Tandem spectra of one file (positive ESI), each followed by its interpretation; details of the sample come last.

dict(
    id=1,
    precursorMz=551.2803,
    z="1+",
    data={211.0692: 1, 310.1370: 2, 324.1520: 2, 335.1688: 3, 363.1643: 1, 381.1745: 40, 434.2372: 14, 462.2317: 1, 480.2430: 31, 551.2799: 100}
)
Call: Ion C23H40N6NaO8+, likely [M+Na]+ of C23H40N6O8; structure open. Confidence 0.83. tR 2.0 min.

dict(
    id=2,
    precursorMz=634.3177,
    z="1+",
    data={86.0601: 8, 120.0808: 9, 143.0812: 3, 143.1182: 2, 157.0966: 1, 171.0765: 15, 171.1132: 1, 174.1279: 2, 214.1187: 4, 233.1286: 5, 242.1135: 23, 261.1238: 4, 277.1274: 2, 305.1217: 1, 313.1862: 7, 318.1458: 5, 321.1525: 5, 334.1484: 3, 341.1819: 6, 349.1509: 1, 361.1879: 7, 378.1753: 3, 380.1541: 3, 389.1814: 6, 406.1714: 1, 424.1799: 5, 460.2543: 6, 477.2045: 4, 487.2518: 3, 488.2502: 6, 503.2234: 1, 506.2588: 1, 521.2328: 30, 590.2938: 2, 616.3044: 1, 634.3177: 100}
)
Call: Best ion formula, uncertain: C27H45N7NaO9+. Confidence 0.56. tR 2.0 min.

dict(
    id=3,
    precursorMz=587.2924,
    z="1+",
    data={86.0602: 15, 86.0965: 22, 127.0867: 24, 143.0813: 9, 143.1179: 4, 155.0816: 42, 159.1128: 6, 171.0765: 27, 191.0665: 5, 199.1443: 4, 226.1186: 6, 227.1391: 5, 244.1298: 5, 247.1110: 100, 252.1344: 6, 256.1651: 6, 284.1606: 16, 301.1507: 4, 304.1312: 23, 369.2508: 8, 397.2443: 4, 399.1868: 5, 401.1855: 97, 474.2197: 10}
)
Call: Best ion formula, uncertain: C30H43N4O6S+. A better scan would help confirm this. Confidence 0.61. tR 2.0 min.
Chance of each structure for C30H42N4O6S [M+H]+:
Cc1ncsc1-c1ccc(CNC(=O)C2CC(O)CN2C(=O)C(NC(=O)CCCCCCC(=O)O)C(C)(C)C)cc1 0.16
none of these 0.84

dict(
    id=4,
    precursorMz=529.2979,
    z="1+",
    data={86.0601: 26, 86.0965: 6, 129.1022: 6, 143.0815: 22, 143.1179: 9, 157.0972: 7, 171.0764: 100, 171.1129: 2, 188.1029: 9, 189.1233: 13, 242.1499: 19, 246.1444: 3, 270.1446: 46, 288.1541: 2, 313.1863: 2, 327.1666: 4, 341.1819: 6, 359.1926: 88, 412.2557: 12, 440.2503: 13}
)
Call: Ion C23H41N6O8+, likely [M+H]+ of C23H40N6O8; structure open. Confidence 0.88. tR 2.0 min.

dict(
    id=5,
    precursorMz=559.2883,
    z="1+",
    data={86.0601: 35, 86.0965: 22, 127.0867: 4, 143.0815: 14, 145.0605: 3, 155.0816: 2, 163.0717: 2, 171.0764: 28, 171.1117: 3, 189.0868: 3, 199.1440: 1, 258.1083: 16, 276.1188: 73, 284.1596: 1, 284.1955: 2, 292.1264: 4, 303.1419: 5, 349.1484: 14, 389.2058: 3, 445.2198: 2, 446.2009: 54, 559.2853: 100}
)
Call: Ion C25H40N6NaO7+, likely [M+Na]+ of C25H40N6O7; structure open. A better scan would help confirm this. Confidence 0.77. tR 2.1 min.

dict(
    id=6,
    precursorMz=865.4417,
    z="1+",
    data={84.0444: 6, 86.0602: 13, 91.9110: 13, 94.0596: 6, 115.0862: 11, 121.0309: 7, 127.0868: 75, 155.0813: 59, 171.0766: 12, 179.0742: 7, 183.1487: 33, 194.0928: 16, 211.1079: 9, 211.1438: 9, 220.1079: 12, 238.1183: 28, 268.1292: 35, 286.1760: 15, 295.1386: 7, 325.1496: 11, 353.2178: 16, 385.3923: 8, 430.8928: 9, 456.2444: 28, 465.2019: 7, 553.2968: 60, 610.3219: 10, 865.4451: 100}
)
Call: Best ion formula, uncertain: C38H61N10O13+. Confidence 0.56. tR 2.0 min.

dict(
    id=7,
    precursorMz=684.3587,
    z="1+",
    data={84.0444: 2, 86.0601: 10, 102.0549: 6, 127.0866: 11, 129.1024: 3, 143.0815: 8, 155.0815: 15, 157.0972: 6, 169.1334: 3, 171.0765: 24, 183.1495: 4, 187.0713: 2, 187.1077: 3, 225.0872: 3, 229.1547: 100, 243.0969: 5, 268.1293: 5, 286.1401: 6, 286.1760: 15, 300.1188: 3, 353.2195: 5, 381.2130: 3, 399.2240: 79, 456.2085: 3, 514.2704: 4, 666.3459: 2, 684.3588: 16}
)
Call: Small ions: 171.0765 C7H11N2O3+, 143.0815 C6H11N2O2+, 86.0601 C4H8NO+. tR 2.1 min.

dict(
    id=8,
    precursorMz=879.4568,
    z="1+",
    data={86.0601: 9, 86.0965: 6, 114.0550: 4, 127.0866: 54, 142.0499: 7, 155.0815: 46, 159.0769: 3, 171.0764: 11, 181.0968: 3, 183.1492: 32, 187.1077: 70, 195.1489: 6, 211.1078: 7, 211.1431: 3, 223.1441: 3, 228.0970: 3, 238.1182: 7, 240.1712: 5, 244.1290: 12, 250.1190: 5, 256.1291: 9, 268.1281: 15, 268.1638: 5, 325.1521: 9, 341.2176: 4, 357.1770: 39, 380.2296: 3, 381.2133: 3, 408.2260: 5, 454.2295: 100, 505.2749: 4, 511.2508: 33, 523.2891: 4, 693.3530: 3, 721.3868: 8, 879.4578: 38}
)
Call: Best ion formula, uncertain: C39H63N10O13+. Confidence 0.68. tR 2.0 min.

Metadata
Sample origin: Pseudomonas sp. 1606 and Bacillus
MS platform: Q Exactive
Preparation in this study: Bacteria grown on solid KB agar; agar extracts analysed by LC-MS/MS on a Q Exactive.
This injection: time: 24 h
Project: Pseud Bac interaction
